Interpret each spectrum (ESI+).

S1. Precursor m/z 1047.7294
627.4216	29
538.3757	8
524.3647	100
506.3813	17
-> Composition C52H109N2O14P2+; not identified further. Another ion of the same compound would help confirm this. Some main peaks are unassigned, so the spectrum may be mixed. RT 9.0 min.

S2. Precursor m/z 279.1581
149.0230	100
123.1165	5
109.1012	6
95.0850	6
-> Tentatively Dibutyl phthalate, CCCCOC(=O)c1ccccc1C(=O)OCCCC or a related isomer (C16H22O4, [M+H]+). Class: Benzene and substituted derivatives. (p = 0.51). RT 9.8 min.
Ranked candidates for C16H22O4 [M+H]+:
- 51% Dibutyl phthalate, CCCCOC(=O)c1ccccc1C(=O)OCCCC
- 7% Diisobutyl phthalate, CC(C)COC(=O)c1ccccc1C(=O)OCC(C)C
- 5% MEHP, CCCCC(CC)COC(=O)c1ccccc1C(=O)O
- 37% none of these

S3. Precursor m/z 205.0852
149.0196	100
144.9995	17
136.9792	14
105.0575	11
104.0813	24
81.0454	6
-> Ion formula probably C12H13O3+. This scan alone may not settle the call. Some main peaks are unassigned, so the spectrum may be mixed. RT 10.1 min.

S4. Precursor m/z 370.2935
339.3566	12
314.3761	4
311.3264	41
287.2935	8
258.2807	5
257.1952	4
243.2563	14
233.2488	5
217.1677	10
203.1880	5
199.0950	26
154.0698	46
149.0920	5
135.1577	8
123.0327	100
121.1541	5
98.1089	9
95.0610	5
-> Fragments: 287.2935 C18H39O2+, 199.0950 C10H15O4+. Ion formula probably C21H40NO4+. RT 9.4 min.

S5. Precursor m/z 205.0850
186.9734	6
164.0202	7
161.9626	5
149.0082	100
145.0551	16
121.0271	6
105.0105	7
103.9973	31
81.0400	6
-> Ion formula probably C12H13O3+. This scan alone may not settle the call. Some main peaks are unassigned, so the spectrum may be mixed. RT 10.4 min.

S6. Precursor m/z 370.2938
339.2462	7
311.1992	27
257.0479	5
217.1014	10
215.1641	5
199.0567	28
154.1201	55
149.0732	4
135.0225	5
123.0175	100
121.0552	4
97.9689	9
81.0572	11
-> Composition C21H40NO4+; not identified further. This scan alone may not settle the call. Some main peaks are unassigned, so the spectrum may be mixed. RT 10.3 min.

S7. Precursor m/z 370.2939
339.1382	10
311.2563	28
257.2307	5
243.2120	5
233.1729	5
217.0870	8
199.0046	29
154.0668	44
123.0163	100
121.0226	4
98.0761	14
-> Ion formula probably C21H40NO4+. Some main peaks are unassigned, so the spectrum may be mixed. RT 9.9 min.

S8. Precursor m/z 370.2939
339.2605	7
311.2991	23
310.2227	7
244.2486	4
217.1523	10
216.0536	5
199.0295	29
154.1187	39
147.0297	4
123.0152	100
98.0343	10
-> Ion formula probably C21H40NO4+. This scan alone may not settle the call. Some main peaks are unassigned, so the spectrum may be mixed. RT 10.1 min.

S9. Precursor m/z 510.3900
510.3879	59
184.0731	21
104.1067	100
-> Main product ions: 184.0731 C5H15NO4P+, 104.1067 C5H14NO+. Likely the lipid LPC O-18:0 (C26H56NO6P, [M+H]+). (p = 0.78). RT 9.8 min.

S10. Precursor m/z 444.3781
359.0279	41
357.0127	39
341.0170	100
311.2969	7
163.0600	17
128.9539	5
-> Reads as siloxane background ion. (p = 0.95). RT 10.1 min.

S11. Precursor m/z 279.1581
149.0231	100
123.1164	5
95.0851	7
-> Main product ions: 149.0231 C8H5O3+, 123.1164 C9H15+, 95.0851 C7H11+. Tentatively Dibutyl phthalate, CCCCOC(=O)c1ccccc1C(=O)OCCCC or a related isomer (C16H22O4, [M+H]+). Class: Benzene and substituted derivatives. (p = 0.51). RT 9.9 min.
Ranked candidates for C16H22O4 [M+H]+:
- 51% Dibutyl phthalate, CCCCOC(=O)c1ccccc1C(=O)OCCCC
- 7% Diisobutyl phthalate, CC(C)COC(=O)c1ccccc1C(=O)OCC(C)C
- 5% MEHP, CCCCC(CC)COC(=O)c1ccccc1C(=O)O
- 37% none of these

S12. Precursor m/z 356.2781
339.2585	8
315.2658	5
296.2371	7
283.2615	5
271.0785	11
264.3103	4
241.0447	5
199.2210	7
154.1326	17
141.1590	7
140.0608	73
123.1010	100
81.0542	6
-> Ion formula probably C20H38NO4+. This scan alone may not settle the call. Some main peaks are unassigned, so the spectrum may be mixed. RT 10.0 min.

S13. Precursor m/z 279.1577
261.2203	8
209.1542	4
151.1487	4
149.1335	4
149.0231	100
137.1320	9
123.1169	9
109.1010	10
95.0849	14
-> Peaks explained: 149.0231 C8H5O3+, 123.1169 C9H15+, 109.1010 C8H13+, 95.0849 C7H11+. Likely formula C16H22O4 ([M+H]+, ion C16H23O4+). Class: Benzene and substituted derivatives. (p = 0.95). RT 9.1 min.
Ranked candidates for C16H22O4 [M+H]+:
- 30% Dibutyl phthalate, CCCCOC(=O)c1ccccc1C(=O)OCCCC
- 7% Diisobutyl phthalate, CC(C)COC(=O)c1ccccc1C(=O)OCC(C)C
- 5% MEHP, CCCCC(CC)COC(=O)c1ccccc1C(=O)O
- 58% none of these

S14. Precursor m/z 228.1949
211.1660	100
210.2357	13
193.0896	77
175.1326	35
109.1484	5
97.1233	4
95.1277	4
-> Ion formula probably C13H26NO2+. Some main peaks are unassigned, so the spectrum may be mixed. RT 9.7 min.

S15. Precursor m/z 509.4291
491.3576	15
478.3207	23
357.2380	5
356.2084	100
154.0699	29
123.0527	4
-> Ion formula probably C30H57N2O4+. This scan alone may not settle the call. RT 9.4 min.

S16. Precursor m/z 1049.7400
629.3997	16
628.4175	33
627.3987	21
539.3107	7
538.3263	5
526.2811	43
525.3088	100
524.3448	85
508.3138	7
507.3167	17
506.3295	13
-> Ion formula probably C52H109N2O14P2+. The selected precursor is its M+2 isotope peak. RT 9.0 min.

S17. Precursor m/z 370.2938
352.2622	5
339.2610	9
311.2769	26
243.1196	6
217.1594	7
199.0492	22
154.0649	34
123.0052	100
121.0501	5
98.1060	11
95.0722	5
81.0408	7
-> Ion formula probably C21H40NO4+. This scan alone may not settle the call. Some main peaks are unassigned, so the spectrum may be mixed. RT 9.6 min.

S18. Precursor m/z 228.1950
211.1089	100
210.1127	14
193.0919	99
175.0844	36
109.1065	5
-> Ion formula probably C13H26NO2+. This scan alone may not settle the call. Some main peaks are unassigned, so the spectrum may be mixed. RT 10.2 min.

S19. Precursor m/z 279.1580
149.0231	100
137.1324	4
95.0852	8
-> Main product ions: 149.0231 C8H5O3+, 137.1324 C10H17+, 95.0852 C7H11+. Tentatively Dibutyl phthalate, CCCCOC(=O)c1ccccc1C(=O)OCCCC or a related isomer (C16H22O4, [M+H]+). Class: Benzene and substituted derivatives. (p = 0.52). RT 9.6 min.
Ranked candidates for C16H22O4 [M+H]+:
- 52% Dibutyl phthalate, CCCCOC(=O)c1ccccc1C(=O)OCCCC
- 7% Diisobutyl phthalate, CC(C)COC(=O)c1ccccc1C(=O)OCC(C)C
- 5% MEHP, CCCCC(CC)COC(=O)c1ccccc1C(=O)O
- 36% none of these

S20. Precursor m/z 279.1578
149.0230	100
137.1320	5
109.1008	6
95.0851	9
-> Fragment formulas: 149.0230 C8H5O3+, 95.0851 C7H11+. Tentatively Dibutyl phthalate, CCCCOC(=O)c1ccccc1C(=O)OCCCC or a related isomer (C16H22O4, [M+H]+). Class: Benzene and substituted derivatives. (p = 0.51). RT 10.5 min.
Ranked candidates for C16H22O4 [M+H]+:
- 51% Dibutyl phthalate, CCCCOC(=O)c1ccccc1C(=O)OCCCC
- 7% Diisobutyl phthalate, CC(C)COC(=O)c1ccccc1C(=O)OCC(C)C
- 5% MEHP, CCCCC(CC)COC(=O)c1ccccc1C(=O)O
- 37% none of these

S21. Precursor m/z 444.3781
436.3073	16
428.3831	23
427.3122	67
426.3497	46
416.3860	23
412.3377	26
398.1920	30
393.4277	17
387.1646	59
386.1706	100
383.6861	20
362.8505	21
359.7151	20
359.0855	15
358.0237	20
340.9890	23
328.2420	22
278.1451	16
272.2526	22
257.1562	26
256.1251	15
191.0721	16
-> Ion formula probably C24H50N3O4+. This scan alone may not settle the call. Some main peaks are unassigned, so the spectrum may be mixed. RT 9.8 min.

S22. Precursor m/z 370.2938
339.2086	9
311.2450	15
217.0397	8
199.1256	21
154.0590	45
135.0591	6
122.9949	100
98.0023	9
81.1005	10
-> Ion formula probably C21H40NO4+. This scan alone may not settle the call. RT 9.3 min.

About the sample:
MS platform: LTQ Velos ETD
Study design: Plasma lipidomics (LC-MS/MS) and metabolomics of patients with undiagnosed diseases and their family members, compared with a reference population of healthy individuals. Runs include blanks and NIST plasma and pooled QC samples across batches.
Run type: pooled QC
Method: LC-MS/MS lipidomics, positive mode
Dataset: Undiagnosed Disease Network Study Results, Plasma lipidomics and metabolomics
